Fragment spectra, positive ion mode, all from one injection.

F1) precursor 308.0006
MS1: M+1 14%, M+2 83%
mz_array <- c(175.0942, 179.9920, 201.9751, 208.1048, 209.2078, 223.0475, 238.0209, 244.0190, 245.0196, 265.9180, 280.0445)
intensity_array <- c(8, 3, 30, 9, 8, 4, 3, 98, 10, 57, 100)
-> Likely inorganic or metal-containing ion. This scan alone may not settle the call. RT = 3331 s CE 35.

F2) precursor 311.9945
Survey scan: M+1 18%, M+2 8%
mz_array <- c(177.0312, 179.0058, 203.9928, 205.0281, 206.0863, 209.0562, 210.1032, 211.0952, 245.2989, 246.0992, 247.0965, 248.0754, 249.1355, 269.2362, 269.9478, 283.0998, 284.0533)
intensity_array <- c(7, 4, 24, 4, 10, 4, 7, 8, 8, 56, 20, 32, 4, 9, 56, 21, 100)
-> Likely inorganic or metal-containing ion. This scan alone may not settle the call. RT = 3332 s CE 35.

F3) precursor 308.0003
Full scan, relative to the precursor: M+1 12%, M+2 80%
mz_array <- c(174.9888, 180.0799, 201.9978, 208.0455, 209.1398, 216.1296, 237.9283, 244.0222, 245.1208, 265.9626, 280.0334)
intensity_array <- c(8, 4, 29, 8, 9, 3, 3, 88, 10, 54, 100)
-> Likely inorganic or metal-containing ion. This scan alone may not settle the call. RT = 3333 s CE 35.

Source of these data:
Species named by the depositors: Brassica oleracea var. capitata
Mass spectrometer: LTQ-FT (Thermo Fisher Scientific)
Sample metadata: organism: Brassica oleracea var. capitata; cultivar: Satsukiou; tissue: leaf
Study: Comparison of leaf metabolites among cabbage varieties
